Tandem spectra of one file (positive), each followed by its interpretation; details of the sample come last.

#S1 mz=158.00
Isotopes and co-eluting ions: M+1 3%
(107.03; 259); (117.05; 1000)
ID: Likely inorganic or metal-containing ion. A better scan would help confirm this. It comes off at 1378 s. CE 35.

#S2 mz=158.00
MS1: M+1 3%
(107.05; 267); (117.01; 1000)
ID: Likely inorganic or metal-containing ion. A better scan would help confirm this. It comes off at 1383 s. CE 35.

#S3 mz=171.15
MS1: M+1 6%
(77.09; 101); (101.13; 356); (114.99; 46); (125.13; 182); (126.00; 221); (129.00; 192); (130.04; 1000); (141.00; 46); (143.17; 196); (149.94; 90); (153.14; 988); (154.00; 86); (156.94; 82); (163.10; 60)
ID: Tentative composition C9H19N2O+. A better scan would help confirm this. It comes off at 1407 s. CE 35.

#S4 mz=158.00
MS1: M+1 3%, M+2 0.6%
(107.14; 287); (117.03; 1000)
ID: Likely inorganic or metal-containing ion. A better scan would help confirm this. It comes off at 1445 s. CE 35.

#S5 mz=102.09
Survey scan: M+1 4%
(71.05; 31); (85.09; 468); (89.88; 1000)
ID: Tentative composition C5H12NO+. A better scan would help confirm this. It comes off at 1506 s. CE 35.

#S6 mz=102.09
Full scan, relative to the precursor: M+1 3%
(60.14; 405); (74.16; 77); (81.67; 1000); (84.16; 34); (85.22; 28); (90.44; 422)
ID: Tentative composition C5H12NO+. A better scan would help confirm this. It comes off at 1509 s. CE 35.

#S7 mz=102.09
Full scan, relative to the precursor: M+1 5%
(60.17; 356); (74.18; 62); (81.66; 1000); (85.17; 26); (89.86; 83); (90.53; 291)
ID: Tentative composition C5H12NO+. A better scan would help confirm this. It comes off at 1517 s. CE 35.

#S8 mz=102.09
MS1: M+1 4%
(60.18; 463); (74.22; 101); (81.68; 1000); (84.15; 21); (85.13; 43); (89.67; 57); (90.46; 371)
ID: Tentative composition C5H12NO+. A better scan would help confirm this. It comes off at 1520 s. CE 35.

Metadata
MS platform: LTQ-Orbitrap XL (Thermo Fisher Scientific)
Run details: blank or medium control
Data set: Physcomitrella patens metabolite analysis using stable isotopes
